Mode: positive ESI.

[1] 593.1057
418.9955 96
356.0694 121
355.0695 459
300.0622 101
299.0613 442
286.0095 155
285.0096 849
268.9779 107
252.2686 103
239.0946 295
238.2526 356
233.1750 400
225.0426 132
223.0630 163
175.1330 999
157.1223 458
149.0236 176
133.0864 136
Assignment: Likely siloxane background ion. Elutes at 52.1 min.

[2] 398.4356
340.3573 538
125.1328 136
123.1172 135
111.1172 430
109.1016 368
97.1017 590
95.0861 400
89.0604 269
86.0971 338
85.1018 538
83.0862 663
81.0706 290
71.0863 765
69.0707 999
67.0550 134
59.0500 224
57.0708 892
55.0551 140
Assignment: By mass alone: 111.1172 C8H15+, 109.1016 C8H13+, 97.1017 C7H13+, 95.0861 C7H11+, 85.1018 C6H13+, 83.0862 C6H11+, 71.0863 C5H11+, 69.0707 C5H9+. Elutes at 52.1 min.

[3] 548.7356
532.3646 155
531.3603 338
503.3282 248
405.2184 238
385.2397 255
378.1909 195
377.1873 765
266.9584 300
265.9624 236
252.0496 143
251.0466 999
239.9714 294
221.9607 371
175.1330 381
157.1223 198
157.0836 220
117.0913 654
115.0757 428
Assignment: By mass alone: 117.0913 C6H13O2+, 115.0757 C6H11O2+. Elutes at 52.1 min.

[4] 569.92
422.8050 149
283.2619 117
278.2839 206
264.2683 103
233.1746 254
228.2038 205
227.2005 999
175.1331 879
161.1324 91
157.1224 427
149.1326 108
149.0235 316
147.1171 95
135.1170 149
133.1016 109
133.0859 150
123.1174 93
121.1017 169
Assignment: By mass alone: 149.1326 C11H17+, 147.1171 C11H15+, 135.1170 C10H15+, 123.1174 C9H15+, 121.1017 C9H13+. Elutes at 52.1 min.

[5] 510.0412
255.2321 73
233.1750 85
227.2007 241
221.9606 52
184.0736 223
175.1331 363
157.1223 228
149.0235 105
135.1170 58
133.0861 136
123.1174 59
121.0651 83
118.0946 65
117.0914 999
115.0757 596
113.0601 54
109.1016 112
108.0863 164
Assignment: By mass alone: 135.1170 C10H15+, 123.1174 C9H15+, 121.0651 C8H9O+, 117.0914 C6H13O2+, 115.0757 C6H11O2+, 113.0601 C6H9O2+, 109.1016 C8H13+. Elutes at 52.1 min.

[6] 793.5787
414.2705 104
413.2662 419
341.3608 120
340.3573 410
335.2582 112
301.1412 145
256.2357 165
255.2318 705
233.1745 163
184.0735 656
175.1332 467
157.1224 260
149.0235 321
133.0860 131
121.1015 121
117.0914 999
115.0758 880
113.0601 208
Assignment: By mass alone: 121.1015 C9H13+, 117.0914 C6H13O2+, 115.0758 C6H11O2+, 113.0601 C6H9O2+. Elutes at 52.1 min.

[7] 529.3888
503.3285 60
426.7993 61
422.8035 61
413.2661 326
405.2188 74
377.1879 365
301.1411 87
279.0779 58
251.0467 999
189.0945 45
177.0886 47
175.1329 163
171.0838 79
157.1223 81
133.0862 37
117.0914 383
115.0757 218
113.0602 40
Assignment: By mass alone: 117.0914 C6H13O2+, 115.0757 C6H11O2+. Elutes at 52.1 min.

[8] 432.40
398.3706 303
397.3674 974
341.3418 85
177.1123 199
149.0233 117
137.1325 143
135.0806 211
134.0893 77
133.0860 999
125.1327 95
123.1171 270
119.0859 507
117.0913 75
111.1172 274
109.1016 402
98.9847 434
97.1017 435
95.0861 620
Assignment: By mass alone: 137.1325 C10H17+, 135.0806 C9H11O+, 123.1171 C9H15+, 119.0859 C9H11+, 111.1172 C8H15+, 109.1016 C8H13+, 97.1017 C7H13+, 95.0861 C7H11+. Elutes at 52.1 min.

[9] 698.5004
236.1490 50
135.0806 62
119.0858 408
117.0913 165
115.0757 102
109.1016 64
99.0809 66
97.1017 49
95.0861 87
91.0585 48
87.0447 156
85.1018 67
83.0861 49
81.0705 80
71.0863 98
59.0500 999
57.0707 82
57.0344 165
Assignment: By mass alone: 119.0858 C9H11+, 117.0913 C6H13O2+, 115.0757 C6H11O2+, 95.0861 C7H11+, 87.0447 C4H7O2+, 71.0863 C5H11+, 59.0500 C3H7O+, 57.0707 C4H9+. Elutes at 52.2 min.

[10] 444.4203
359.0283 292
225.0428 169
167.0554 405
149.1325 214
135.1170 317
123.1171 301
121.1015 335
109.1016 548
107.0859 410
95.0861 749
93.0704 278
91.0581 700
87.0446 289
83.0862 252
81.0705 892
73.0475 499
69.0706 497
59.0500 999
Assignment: By mass alone: 135.1170 C10H15+, 121.1015 C9H13+, 109.1016 C8H13+, 107.0859 C8H11+, 95.0861 C7H11+, 81.0705 C6H9+, 69.0706 C5H9+, 59.0500 C3H7O+. Elutes at 52.2 min.

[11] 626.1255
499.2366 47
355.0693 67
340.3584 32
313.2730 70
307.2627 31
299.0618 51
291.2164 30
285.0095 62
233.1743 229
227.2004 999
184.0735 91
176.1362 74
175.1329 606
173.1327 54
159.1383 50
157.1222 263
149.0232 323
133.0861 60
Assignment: By mass alone: 173.1327 C13H17+. Elutes at 52.2 min.

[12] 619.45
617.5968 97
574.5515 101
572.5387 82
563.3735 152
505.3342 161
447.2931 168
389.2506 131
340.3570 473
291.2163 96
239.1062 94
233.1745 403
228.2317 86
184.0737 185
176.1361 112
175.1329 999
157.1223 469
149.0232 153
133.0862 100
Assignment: Unassigned. Elutes at 52.2 min.

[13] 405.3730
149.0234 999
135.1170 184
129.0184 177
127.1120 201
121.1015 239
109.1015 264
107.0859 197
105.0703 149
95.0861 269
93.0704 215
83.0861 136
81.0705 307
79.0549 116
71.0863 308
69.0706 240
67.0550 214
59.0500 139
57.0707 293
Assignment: By mass alone: 121.1015 C9H13+, 109.1015 C8H13+, 95.0861 C7H11+, 93.0704 C7H9+, 81.0705 C6H9+, 71.0863 C5H11+, 69.0706 C5H9+, 57.0707 C4H9+. Elutes at 52.3 min.

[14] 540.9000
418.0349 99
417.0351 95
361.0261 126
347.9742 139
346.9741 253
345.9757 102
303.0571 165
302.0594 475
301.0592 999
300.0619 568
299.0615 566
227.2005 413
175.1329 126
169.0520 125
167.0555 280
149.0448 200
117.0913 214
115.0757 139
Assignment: By mass alone: 117.0913 C6H13O2+, 115.0757 C6H11O2+. Elutes at 52.3 min.

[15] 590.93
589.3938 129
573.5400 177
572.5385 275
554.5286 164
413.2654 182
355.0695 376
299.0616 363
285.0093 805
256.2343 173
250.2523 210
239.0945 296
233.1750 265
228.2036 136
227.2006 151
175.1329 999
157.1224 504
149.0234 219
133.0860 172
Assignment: No annotation. Elutes at 52.3 min.

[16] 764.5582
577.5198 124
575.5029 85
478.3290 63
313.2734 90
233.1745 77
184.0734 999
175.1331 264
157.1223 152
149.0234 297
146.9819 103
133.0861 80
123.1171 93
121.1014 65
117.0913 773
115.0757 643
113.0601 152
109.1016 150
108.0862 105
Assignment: By mass alone: 123.1171 C9H15+, 121.1014 C9H13+, 117.0913 C6H13O2+, 115.0757 C6H11O2+, 113.0601 C6H9O2+, 109.1016 C8H13+. Elutes at 52.3 min.

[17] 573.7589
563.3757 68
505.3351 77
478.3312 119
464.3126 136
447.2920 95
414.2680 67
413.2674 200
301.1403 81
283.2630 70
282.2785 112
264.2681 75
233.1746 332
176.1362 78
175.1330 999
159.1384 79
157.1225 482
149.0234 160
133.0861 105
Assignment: By mass alone: 159.1384 C9H19O2+. Elutes at 52.3 min.

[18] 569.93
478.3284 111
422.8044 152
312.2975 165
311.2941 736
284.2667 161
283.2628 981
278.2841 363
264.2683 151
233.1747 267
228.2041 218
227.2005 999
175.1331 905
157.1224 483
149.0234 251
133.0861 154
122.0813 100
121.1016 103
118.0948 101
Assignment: By mass alone: 122.0813 C4H12NO3+, 121.1016 C9H13+. Elutes at 52.3 min.

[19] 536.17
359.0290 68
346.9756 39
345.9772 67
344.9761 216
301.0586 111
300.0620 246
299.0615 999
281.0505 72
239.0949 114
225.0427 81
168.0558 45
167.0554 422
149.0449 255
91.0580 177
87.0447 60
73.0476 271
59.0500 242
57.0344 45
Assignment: Likely siloxane background ion. Elutes at 52.3 min.

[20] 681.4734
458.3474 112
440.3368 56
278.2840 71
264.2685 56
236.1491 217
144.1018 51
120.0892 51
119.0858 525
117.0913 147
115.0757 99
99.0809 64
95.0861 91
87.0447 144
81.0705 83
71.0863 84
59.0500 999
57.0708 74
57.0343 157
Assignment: By mass alone: 119.0858 C9H11+, 117.0913 C6H13O2+, 115.0757 C6H11O2+, 95.0861 C7H11+, 87.0447 C4H7O2+, 71.0863 C5H11+, 59.0500 C3H7O+, 57.0343 C3H5O+. Elutes at 52.3 min.

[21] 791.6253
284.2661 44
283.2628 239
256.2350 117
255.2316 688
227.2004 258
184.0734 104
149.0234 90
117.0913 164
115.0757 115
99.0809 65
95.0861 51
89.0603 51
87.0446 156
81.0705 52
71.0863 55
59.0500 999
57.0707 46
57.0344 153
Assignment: By mass alone: 117.0913 C6H13O2+, 115.0757 C6H11O2+, 99.0809 C6H11O+, 89.0603 C4H9O2+, 87.0446 C4H7O2+, 81.0705 C6H9+, 71.0863 C5H11+, 59.0500 C3H7O+. Elutes at 52.3 min.

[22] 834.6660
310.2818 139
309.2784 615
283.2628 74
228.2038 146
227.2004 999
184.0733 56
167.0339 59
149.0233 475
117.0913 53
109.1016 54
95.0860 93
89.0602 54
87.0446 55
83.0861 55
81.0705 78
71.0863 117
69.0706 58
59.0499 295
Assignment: By mass alone: 95.0860 C7H11+, 89.0602 C4H9O2+, 87.0446 C4H7O2+, 83.0861 C6H11+, 81.0705 C6H9+, 71.0863 C5H11+, 69.0706 C5H9+, 59.0499 C3H7O+. Elutes at 52.4 min.

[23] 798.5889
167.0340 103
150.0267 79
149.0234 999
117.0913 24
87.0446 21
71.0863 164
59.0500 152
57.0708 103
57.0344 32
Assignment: By mass alone: 71.0863 C5H11+, 59.0500 C3H7O+. Elutes at 52.4 min.

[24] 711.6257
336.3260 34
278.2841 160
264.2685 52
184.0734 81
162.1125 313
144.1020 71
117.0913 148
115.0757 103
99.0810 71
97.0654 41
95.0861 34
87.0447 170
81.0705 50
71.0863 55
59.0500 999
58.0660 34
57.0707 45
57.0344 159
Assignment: By mass alone: 117.0913 C6H13O2+, 115.0757 C6H11O2+, 99.0810 C6H11O+, 87.0447 C4H7O2+, 81.0705 C6H9+, 71.0863 C5H11+, 59.0500 C3H7O+. Elutes at 52.4 min.

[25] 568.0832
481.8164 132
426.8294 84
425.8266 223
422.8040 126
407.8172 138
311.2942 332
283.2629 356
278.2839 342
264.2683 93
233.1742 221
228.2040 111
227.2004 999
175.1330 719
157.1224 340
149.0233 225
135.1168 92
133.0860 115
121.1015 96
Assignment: By mass alone: 135.1168 C10H15+, 121.1015 C9H13+. Elutes at 52.4 min.

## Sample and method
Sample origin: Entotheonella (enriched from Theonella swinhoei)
Mass spectrometer: Q Exactive
Dataset: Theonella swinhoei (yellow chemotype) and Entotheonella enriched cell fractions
